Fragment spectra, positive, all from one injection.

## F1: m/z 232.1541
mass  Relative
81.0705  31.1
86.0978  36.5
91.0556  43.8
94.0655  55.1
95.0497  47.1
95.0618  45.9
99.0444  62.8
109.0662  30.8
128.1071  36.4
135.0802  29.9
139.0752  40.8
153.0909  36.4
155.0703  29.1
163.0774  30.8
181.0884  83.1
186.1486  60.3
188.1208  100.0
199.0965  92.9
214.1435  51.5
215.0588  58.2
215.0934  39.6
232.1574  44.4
Composition C11H22NO4+; not identified further. tR 0.8 min.

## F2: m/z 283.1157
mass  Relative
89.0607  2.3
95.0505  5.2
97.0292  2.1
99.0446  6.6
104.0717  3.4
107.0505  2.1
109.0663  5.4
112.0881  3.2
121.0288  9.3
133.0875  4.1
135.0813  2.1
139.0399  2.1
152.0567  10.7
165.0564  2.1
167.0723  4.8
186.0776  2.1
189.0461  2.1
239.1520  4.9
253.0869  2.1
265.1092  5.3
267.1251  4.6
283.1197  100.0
Low-mass fragments fit 99.0446 C5H7O2+. tR 0.8 min.

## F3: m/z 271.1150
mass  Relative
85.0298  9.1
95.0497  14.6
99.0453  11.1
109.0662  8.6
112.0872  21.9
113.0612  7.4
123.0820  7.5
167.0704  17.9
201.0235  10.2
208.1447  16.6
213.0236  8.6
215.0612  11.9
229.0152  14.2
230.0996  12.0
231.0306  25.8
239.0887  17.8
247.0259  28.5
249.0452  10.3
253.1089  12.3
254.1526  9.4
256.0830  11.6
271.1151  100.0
Tentative composition C11H20NaO6+. This spectrum alone may not be enough to confirm it. tR 0.8 min.

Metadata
Listed for the study as a whole: Homo sapiens, environmental samples
Mass spectrometer: Orbitrap (Q-Exactive)
Study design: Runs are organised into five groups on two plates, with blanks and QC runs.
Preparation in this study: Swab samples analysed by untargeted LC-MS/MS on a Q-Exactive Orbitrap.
Material: swab
Repository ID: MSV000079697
